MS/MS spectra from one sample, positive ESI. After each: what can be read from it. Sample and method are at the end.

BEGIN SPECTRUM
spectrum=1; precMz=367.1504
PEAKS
<peak mz="69.034" i="13"/> (C4H5O+)
<peak mz="70.066" i="23"/> (C4H8N+)
<peak mz="84.082" i="16"/> (C5H10N+)
<peak mz="85.029" i="18"/> (C4H5O2+)
<peak mz="95.013" i="11"/> (C5H3O2+)
<peak mz="118.066" i="14"/> (C8H8N+)
<peak mz="120.081" i="20"/> (C8H10N+)
<peak mz="144.081" i="21"/> (C10H10N+)
<peak mz="146.060" i="52"/> (C9H8NO+)
<peak mz="188.071" i="100"/> (C11H10NO2+)
<peak mz="205.098" i="36"/> (C11H13N2O2+)
<peak mz="230.081" i="28"/> (C13H12NO3+)
<peak mz="247.108" i="11"/> (C13H15N2O3+)
<peak mz="350.124" i="14"/> (C17H20NO7+ loss of NH3)
END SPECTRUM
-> [M+H]+ of C17H22N2O7; a weak lead is 1-beta-D-Glucopyranosyl-L-tryptophan, NC(Cc1cn(C2OC(CO)C(O)C(O)C2O)c2ccccc12)C(=O)O or something close to it. Collision energy 27.5.
Possible structures for C17H22N2O7 [M+H]+ (probability): Tryptophan 2-C-mannoside, NC(Cc1c(C2OC(CO)C(O)C(O)C2O)[nH]c2ccccc12)C(=O)O: 0.29 | 1-beta-D-Glucopyranosyl-L-tryptophan, NC(Cc1cn(C2OC(CO)C(O)C(O)C2O)c2ccccc12)C(=O)O: 0.09 | NC(Cc1c[nH]c2ccccc12)C(=O)OC1C(O)OC(CO)C(O)C1O: 0.04 | none of these: 0.58

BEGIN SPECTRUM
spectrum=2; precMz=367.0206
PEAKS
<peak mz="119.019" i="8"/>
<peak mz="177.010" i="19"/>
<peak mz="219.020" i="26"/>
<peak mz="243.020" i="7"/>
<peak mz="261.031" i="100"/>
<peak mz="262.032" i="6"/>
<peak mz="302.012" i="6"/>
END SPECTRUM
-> Formula candidates: C12H12N2NaO8S+ 0.10. Collision energy 27.5.

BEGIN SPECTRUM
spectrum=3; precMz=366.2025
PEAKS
<peak mz="69.071" i="9"/> (C5H9+)
<peak mz="70.066" i="8"/> (C4H8N+)
<peak mz="72.082" i="18"/> (C4H10N+)
<peak mz="84.081" i="10"/> (C5H10N+)
<peak mz="86.097" i="100"/> (C5H12N+)
<peak mz="120.081" i="33"/> (C8H10N+)
<peak mz="129.102" i="7"/> (C6H13N2O+)
<peak mz="136.076" i="17"/> (C8H10NO+)
<peak mz="157.134" i="21"/> (C8H17N2O+)
<peak mz="165.055" i="8"/> (C9H9O3+)
<peak mz="182.081" i="17"/> (C9H12NO3+)
<peak mz="185.129" i="20"/> (C9H17N2O2+)
<peak mz="219.150" i="9"/> (C13H19N2O+)
<peak mz="253.119" i="12"/> (C12H17N2O4+)
END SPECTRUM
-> [M+H]+ of C18H27N3O5; a weak lead is Ala-Ile-Tyr, CCC(C)C(NC(=O)C(C)N)C(=O)NC(Cc1ccc(O)cc1)C(=O)O or something close to it. Collision energy 27.5.
Possible structures for C18H27N3O5 [M+H]+ (probability): Ile-Ala-Tyr, CCC(C)C(N)C(=O)NC(C)C(=O)NC(Cc1ccc(O)cc1)C(=O)O: 0.17 | Ala-Ile-Tyr, CCC(C)C(NC(=O)C(C)N)C(=O)NC(Cc1ccc(O)cc1)C(=O)O: 0.10 | Leu-Ala-Tyr, CC(C)CC(N)C(=O)NC(C)C(=O)NC(Cc1ccc(O)cc1)C(=O)O: 0.06 | none of these: 0.67

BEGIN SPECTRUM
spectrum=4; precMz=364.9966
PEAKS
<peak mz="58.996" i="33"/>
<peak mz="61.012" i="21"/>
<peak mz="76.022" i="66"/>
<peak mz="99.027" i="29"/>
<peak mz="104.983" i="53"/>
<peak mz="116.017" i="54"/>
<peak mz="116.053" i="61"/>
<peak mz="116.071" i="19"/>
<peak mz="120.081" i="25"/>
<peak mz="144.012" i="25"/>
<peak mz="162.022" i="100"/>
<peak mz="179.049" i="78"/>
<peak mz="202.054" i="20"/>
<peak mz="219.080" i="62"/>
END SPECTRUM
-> By mass alone: 120.081 C8H10N+, 116.071 C5H10NO2+. Commonly read as 120.081 (phenylalanine immonium), though other structures fit. Collision energy 27.5.

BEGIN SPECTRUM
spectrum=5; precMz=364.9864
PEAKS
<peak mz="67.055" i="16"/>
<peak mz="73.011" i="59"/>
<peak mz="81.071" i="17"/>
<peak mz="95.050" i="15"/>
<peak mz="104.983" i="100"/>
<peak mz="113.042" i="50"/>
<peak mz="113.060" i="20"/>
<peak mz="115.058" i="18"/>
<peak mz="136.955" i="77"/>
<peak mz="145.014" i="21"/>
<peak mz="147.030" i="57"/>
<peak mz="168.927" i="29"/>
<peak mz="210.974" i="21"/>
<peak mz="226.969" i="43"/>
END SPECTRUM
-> By mass alone: 113.060 C6H9O2+, 95.050 C6H7O+. Collision energy 27.5.

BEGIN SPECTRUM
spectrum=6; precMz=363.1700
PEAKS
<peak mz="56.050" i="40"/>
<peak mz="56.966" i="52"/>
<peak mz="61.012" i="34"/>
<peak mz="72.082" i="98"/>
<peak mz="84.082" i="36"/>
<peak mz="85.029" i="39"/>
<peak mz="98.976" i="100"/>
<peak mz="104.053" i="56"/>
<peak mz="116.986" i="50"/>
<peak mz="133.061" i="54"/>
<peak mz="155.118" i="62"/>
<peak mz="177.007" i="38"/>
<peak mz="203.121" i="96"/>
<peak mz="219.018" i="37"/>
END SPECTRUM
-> By mass alone: 155.118 C8H15N2O+. Collision energy 27.5.

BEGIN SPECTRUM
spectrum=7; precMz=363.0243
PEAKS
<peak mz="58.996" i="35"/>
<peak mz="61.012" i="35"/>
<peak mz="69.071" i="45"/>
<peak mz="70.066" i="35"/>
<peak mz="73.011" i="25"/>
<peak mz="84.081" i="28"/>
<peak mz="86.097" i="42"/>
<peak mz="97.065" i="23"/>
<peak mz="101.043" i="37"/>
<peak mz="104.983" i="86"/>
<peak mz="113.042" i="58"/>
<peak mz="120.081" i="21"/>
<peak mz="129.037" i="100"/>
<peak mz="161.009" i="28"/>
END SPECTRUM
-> By mass alone: 120.081 C8H10N+, 97.065 C6H9O+. Commonly read as 120.081 (phenylalanine immonium), though other structures fit. Collision energy 27.5.

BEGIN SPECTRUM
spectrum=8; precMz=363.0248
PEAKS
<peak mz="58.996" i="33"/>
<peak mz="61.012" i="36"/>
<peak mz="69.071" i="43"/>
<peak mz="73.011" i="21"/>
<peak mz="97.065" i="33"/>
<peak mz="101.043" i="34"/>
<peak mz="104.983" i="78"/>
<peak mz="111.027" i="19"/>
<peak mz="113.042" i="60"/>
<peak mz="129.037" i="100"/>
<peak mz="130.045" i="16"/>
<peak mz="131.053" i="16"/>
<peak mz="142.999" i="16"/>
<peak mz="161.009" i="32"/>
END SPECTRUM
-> By mass alone: 97.065 C6H9O+. Collision energy 27.5.

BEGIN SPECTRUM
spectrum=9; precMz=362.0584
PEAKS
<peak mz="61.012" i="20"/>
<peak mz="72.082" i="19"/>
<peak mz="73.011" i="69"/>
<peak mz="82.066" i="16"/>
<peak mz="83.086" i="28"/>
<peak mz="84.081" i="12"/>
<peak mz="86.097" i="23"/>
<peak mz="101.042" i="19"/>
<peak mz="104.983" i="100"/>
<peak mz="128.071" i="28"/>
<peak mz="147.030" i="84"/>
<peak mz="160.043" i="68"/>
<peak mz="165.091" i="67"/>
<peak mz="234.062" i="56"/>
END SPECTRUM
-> By mass alone: 128.071 C6H10NO2+. Collision energy 27.5.

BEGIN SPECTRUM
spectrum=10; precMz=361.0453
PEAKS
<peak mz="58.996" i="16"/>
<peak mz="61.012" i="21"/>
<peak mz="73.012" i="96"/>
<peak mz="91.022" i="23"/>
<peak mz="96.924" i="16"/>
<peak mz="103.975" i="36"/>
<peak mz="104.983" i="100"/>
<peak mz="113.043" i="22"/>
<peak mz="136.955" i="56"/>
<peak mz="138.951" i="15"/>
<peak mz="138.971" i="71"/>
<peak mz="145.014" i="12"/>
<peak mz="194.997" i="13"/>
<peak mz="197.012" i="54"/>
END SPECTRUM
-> Unassigned. Collision energy 27.5.

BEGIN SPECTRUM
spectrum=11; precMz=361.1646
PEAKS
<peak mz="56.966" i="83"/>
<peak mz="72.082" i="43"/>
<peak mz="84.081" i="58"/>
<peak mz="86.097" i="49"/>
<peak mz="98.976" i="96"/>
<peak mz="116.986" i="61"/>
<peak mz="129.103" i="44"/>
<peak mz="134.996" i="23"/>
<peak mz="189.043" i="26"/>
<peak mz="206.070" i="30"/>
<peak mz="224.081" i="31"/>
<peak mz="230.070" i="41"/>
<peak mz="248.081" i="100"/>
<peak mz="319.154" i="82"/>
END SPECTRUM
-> Reads as calcium adduct ion (CaC14H29N2O6+). Collision energy 27.5.

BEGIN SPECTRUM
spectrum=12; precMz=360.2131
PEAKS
<peak mz="69.071" i="11"/> (C5H9+)
<peak mz="70.066" i="11"/> (C4H8N+)
<peak mz="72.082" i="5"/> (C4H10N+)
<peak mz="84.081" i="5"/> (C5H10N+)
<peak mz="86.097" i="93"/> (C5H12N+)
<peak mz="88.040" i="17"/> (C3H6NO2+)
<peak mz="96.081" i="6"/> (C6H10N+)
<peak mz="132.102" i="5"/> (C6H14NO2+)
<peak mz="141.102" i="12"/> (C7H13N2O+)
<peak mz="156.102" i="21"/> (C8H14NO2+)
<peak mz="183.113" i="6"/> (C9H15N2O2+)
<peak mz="198.121" i="8"/>
<peak mz="201.124" i="100"/> (C9H17N2O3+)
<peak mz="229.119" i="14"/> (C10H17N2O4+)
END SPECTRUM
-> [M+H]+ of C16H29N3O6; a weak lead is Asp-Ile-Ile, CCC(C)C(NC(=O)C(NC(=O)C(N)CC(=O)O)C(C)CC)C(=O)O or something close to it. Collision energy 27.5.

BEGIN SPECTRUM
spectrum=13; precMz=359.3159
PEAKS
<peak mz="55.055" i="15"/> (C4H7+)
<peak mz="57.071" i="100"/> (C4H9+)
<peak mz="67.055" i="38"/> (C5H7+)
<peak mz="69.071" i="23"/> (C5H9+)
<peak mz="71.086" i="97"/> (C5H11+)
<peak mz="81.071" i="42"/> (C6H9+)
<peak mz="83.086" i="21"/> (C6H11+)
<peak mz="85.102" i="36"/> (C6H13+)
<peak mz="95.086" i="56"/> (C7H11+)
<peak mz="97.102" i="24"/> (C7H13+)
<peak mz="105.037" i="26"/>
<peak mz="109.102" i="37"/> (C8H13+)
<peak mz="296.295" i="56"/>
<peak mz="341.306" i="62"/> (C21H41O3+ loss of H2O)
END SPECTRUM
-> Probably MG 18:0, C21H42O4, as [M+H]+. Collision energy 27.5.

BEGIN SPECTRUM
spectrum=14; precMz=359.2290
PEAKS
<peak mz="69.071" i="11"/> (C5H9+)
<peak mz="70.066" i="8"/> (C4H8N+)
<peak mz="72.082" i="6"/> (C4H10N+)
<peak mz="84.081" i="7"/> (C5H10N+)
<peak mz="86.097" i="100"/> (C5H12N+)
<peak mz="87.056" i="8"/> (C3H7N2O+)
<peak mz="98.024" i="6"/> (C4H4NO2+)
<peak mz="110.072" i="6"/> (C5H8N3+)
<peak mz="120.081" i="6"/> (C8H10N+)
<peak mz="141.102" i="17"/> (C7H13N2O+)
<peak mz="155.118" i="18"/> (C8H15N2O+)
<peak mz="183.113" i="14"/> (C9H15N2O2+)
<peak mz="200.139" i="63"/> (C9H18N3O2+)
<peak mz="228.134" i="18"/> (C10H18N3O3+)
END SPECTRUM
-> [M+H]+ of C16H30N4O5; a weak lead is Asn-Leu-Ile, CCC(C)C(NC(=O)C(CC(C)C)NC(=O)C(N)CC(N)=O)C(=O)O or something close to it. Class: Polypeptides. Collision energy 27.5.
Possible structures for C16H30N4O5 [M+H]+ (probability): Asn-Ile-Ile, CCC(C)C(NC(=O)C(NC(=O)C(N)CC(N)=O)C(C)CC)C(=O)O: 0.10 | Asn-Ile-Leu, CCC(C)C(NC(=O)C(N)CC(N)=O)C(=O)NC(CC(C)C)C(=O)O: 0.04 | Asn-Leu-Ile, CCC(C)C(NC(=O)C(CC(C)C)NC(=O)C(N)CC(N)=O)C(=O)O: 0.04 | none of these: 0.82

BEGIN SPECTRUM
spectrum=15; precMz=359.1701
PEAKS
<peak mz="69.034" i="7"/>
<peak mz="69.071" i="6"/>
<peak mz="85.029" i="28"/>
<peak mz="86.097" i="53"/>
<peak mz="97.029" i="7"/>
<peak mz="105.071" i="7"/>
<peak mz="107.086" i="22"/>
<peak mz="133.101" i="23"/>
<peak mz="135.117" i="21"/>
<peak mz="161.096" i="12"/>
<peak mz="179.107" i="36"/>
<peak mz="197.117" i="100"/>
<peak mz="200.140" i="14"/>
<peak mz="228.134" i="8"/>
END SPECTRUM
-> Precursor loses C6H10O5 to 197.117, C6H12O6 to 179.107. By mass alone: 135.117 C10H15+, 133.101 C10H13+, 107.086 C8H11+. Collision energy 27.5.

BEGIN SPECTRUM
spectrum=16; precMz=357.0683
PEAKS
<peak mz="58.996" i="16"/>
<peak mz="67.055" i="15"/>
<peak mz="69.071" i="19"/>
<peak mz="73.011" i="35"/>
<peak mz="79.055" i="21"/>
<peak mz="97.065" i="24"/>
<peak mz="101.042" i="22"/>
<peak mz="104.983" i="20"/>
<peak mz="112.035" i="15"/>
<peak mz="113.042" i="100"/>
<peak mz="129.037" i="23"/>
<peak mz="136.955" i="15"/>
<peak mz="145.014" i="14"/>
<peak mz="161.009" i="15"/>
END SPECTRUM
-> By mass alone: 145.014 C5H5O5+, 97.065 C6H9O+. Collision energy 27.5.

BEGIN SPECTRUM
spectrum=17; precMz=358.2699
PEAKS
<peak mz="69.071" i="6"/> (C5H9+)
<peak mz="70.066" i="5"/> (C4H8N+)
<peak mz="86.097" i="100"/> (C5H12N+)
<peak mz="199.181" i="29"/> (C11H23N2O+)
<peak mz="227.176" i="13"/> (C12H23N2O2+)
<peak mz="245.186" i="7"/> (C12H25N2O3+)
END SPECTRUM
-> C18H36N3O4+; most likely C18H35N3O4 as [M+H]+. No structure assigned. Collision energy 27.5.
Possible structures for C18H35N3O4 [M+H]+ (probability): Leu-leu-leu, CC(C)CC(N)C(=O)NC(CC(C)C)C(=O)NC(CC(C)C)C(=O)O: 0.15 | Ile-Ile-Ile, CCC(C)C(N)C(=O)NC(C(=O)NC(C(=O)O)C(C)CC)C(C)CC: 0.04 | none of these: 0.81

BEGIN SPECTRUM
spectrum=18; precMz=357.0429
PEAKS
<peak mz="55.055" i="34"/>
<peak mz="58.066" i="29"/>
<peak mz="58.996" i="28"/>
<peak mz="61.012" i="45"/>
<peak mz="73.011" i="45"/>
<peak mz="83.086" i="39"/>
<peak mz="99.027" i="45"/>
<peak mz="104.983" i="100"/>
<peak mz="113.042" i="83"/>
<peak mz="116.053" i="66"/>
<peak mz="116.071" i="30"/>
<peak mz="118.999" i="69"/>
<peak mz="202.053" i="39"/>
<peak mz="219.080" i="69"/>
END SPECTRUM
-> By mass alone: 116.071 C5H10NO2+. Collision energy 27.5.

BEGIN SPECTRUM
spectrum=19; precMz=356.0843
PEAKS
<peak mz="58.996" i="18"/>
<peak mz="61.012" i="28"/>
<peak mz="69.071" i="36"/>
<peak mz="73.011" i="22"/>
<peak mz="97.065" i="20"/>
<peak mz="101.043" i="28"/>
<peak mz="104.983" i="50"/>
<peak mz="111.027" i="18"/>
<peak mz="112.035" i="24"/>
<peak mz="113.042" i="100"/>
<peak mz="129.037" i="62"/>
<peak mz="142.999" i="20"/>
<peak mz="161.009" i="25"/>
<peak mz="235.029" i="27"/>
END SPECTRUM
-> By mass alone: 97.065 C6H9O+. Collision energy 27.5.

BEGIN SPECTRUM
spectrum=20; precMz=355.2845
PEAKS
<peak mz="55.055" i="41"/> (C4H7+)
<peak mz="67.055" i="83"/> (C5H7+)
<peak mz="69.071" i="44"/> (C5H9+)
<peak mz="81.071" i="100"/> (C6H9+)
<peak mz="83.086" i="35"/> (C6H11+)
<peak mz="93.071" i="29"/> (C7H9+)
<peak mz="95.086" i="89"/> (C7H11+)
<peak mz="109.102" i="50"/> (C8H13+)
<peak mz="121.102" i="30"/> (C9H13+)
<peak mz="123.117" i="31"/> (C9H15+)
<peak mz="245.227" i="63"/> (C18H29+)
<peak mz="263.237" i="64"/> (C18H31O+ loss of C3H8O3)
<peak mz="337.274" i="38"/> (C21H37O3+ loss of H2O)
<peak mz="355.283" i="34"/> (C21H39O4+ precursor)
END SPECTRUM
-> C21H39O4+; most likely C21H38O4 as [M+H]+. No structure assigned. Collision energy 27.5.

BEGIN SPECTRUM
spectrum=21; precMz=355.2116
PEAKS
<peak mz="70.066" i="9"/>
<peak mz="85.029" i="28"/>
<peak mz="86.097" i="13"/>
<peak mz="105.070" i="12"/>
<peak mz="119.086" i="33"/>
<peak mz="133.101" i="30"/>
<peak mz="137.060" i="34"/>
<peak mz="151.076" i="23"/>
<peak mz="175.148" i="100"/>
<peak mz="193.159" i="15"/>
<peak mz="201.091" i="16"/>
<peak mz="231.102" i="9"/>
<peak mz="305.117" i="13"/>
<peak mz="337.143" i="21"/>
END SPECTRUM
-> Precursor loses C6H10O5 to 193.159, C6H12O6 to 175.148. By mass alone: 151.076 C9H11O2+, 137.060 C8H9O2+, 133.101 C10H13+, 119.086 C9H11+, 105.070 C8H9+. Collision energy 27.5.

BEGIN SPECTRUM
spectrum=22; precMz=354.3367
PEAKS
<peak mz="55.055" i="11"/> (C4H7+)
<peak mz="57.071" i="12"/> (C4H9+)
<peak mz="58.066" i="16"/> (C3H8N+)
<peak mz="67.055" i="7"/> (C5H7+)
<peak mz="69.071" i="18"/> (C5H9+)
<peak mz="70.066" i="7"/> (C4H8N+)
<peak mz="71.086" i="8"/> (C5H11+)
<peak mz="81.071" i="14"/> (C6H9+)
<peak mz="83.086" i="10"/> (C6H11+)
<peak mz="95.086" i="15"/> (C7H11+)
<peak mz="97.102" i="7"/> (C7H13+)
<peak mz="109.102" i="8"/> (C8H13+)
<peak mz="336.326" i="13"/> (C22H42NO+ loss of H2O)
<peak mz="354.337" i="100"/> (C22H44NO2+ precursor)
END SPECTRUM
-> C22H44NO2+; most likely C22H43NO2 as [M+H]+. No structure assigned. Collision energy 27.5.

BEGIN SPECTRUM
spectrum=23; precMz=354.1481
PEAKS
<peak mz="56.050" i="7"/> (C3H6N+)
<peak mz="70.066" i="9"/> (C4H8N+)
<peak mz="84.081" i="4"/> (C5H10N+)
<peak mz="86.097" i="6"/> (C5H12N+)
<peak mz="104.053" i="10"/> (C4H10NS+)
<peak mz="120.081" i="100"/> (C8H10N+)
<peak mz="130.065" i="5"/> (C9H8N+)
<peak mz="133.032" i="6"/> (C5H9O2S+)
<peak mz="137.060" i="7"/> (C8H9O2+)
<peak mz="150.058" i="17"/> (C5H12NO2S+)
<peak mz="177.102" i="43"/> (C10H13N2O+)
<peak mz="178.086" i="23"/> (C10H12NO2+)
<peak mz="201.055" i="5"/> (C12H9O3+)
<peak mz="205.097" i="7"/> (C11H13N2O2+)
END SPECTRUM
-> [M+H]+ of C16H23N3O4S; a weak lead is Gly-Phe-Met, CSCCC(NC(=O)C(Cc1ccccc1)NC(=O)CN)C(=O)O or something close to it. Collision energy 27.5.
Possible structures for C16H23N3O4S [M+H]+ (probability): Gly-Phe-Met, CSCCC(NC(=O)C(Cc1ccccc1)NC(=O)CN)C(=O)O: 0.59 | Phe-Gly-Met, CSCCC(NC(=O)CNC(=O)C(N)Cc1ccccc1)C(=O)O: 0.03 | none of these: 0.38

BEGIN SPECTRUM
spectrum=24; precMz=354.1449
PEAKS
<peak mz="130.065" i="100"/> (C9H8N+)
<peak mz="134.060" i="47"/> (C8H8NO+)
<peak mz="150.055" i="90"/> (C8H8NO2+)
<peak mz="152.071" i="72"/> (C8H10NO2+)
<peak mz="163.087" i="47"/> (C9H11N2O+)
<peak mz="178.086" i="28"/> (C10H12NO2+)
<peak mz="225.087" i="39"/> (C10H13N2O4+)
<peak mz="249.103" i="30"/> (C16H13N2O+)
<peak mz="275.118" i="31"/> (C18H15N2O+ loss of CH5NO3)
<peak mz="281.128" i="47"/> (C17H17N2O2+ loss of C2H3NO2)
<peak mz="292.145" i="24"/> (C18H18N3O+ loss of CH2O3)
<peak mz="293.128" i="26"/>
<peak mz="310.155" i="32"/> (C18H20N3O2+ loss of CO2)
<peak mz="354.146" i="30"/> (C19H20N3O4+ precursor)
END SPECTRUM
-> C19H20N3O4+; most likely C19H19N3O4 as [M+H]+. No structure assigned. Collision energy 27.5.
Possible structures for C19H19N3O4 [M+H]+ (probability): Cc1ncc(CO)c(C2NC(C(=O)O)Cc3c2[nH]c2ccccc32)c1O: 0.46 | Cc1ncc(CO)c(C=NC(Cc2c[nH]c3ccccc23)C(=O)O)c1O: 0.09 | O=C(O)C1=CC(=CC=NC(Cc2c[nH]c3ccccc23)C(=O)O)CCN1: 0.03 | none of these: 0.42

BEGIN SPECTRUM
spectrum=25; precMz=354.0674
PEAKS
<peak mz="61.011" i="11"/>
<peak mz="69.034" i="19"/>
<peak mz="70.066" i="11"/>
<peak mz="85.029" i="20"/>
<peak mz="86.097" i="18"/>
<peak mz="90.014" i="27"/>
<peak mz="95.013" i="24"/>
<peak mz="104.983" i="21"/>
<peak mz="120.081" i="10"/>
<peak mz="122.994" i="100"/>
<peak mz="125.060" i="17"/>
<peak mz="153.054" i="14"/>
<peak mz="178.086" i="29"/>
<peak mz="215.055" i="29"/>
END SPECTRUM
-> Formula candidates: C12H20NO7S2+ 0.16. By mass alone: 153.054 C8H9O3+, 125.060 C7H9O2+, 120.081 C8H10N+, 95.013 C5H3O2+, 86.097 C5H12N+, 85.029 C4H5O2+. Commonly read as 86.097 (leucine or isoleucine immonium), though other structures fit. Collision energy 27.5.

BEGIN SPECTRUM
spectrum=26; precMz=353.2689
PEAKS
<peak mz="55.055" i="39"/> (C4H7+)
<peak mz="67.055" i="94"/> (C5H7+)
<peak mz="69.071" i="37"/> (C5H9+)
<peak mz="71.086" i="49"/> (C5H11+)
<peak mz="79.055" i="48"/> (C6H7+)
<peak mz="81.071" i="100"/> (C6H9+)
<peak mz="93.071" i="54"/> (C7H9+)
<peak mz="95.086" i="71"/> (C7H11+)
<peak mz="99.081" i="45"/> (C6H11O+)
<peak mz="107.086" i="33"/> (C8H11+)
<peak mz="109.102" i="30"/> (C8H13+)
<peak mz="147.117" i="29"/> (C11H15+)
<peak mz="261.221" i="42"/> (C18H29O+ loss of C3H8O3)
<peak mz="353.269" i="57"/> (C21H37O4+ precursor)
END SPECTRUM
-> Tentatively the lipid MG 18:3 (C21H36O4, [M+H]+). Collision energy 27.5.

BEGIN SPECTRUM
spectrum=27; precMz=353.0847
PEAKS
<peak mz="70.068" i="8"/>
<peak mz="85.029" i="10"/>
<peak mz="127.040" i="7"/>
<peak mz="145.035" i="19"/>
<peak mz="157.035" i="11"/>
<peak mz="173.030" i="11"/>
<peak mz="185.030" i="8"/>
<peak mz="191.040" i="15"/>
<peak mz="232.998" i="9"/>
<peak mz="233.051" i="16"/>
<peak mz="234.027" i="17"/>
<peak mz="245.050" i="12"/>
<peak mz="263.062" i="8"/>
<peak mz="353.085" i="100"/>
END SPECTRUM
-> By mass alone: 127.040 C6H7O3+, 85.029 C4H5O2+. Collision energy 27.5.

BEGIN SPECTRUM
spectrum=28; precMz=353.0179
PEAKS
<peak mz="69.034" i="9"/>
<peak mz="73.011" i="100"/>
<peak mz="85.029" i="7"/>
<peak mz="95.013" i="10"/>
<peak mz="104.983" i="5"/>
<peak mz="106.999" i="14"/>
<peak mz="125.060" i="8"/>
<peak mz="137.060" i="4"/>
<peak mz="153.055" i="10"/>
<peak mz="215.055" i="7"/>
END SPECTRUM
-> By mass alone: 153.055 C8H9O3+, 125.060 C7H9O2+, 95.013 C5H3O2+, 85.029 C4H5O2+. Collision energy 27.5.

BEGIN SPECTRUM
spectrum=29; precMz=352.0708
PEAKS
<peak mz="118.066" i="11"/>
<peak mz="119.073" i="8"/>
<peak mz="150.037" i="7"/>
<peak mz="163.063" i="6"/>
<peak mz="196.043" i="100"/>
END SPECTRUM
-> By mass alone: 118.066 C8H8N+. Collision energy 27.5.

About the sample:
Organism listed for the study: Allium macrostemon
MS platform: Q Exactive
Data set: Reference metabolome of Allium macrostemon, several tissues, redundant spectra removed
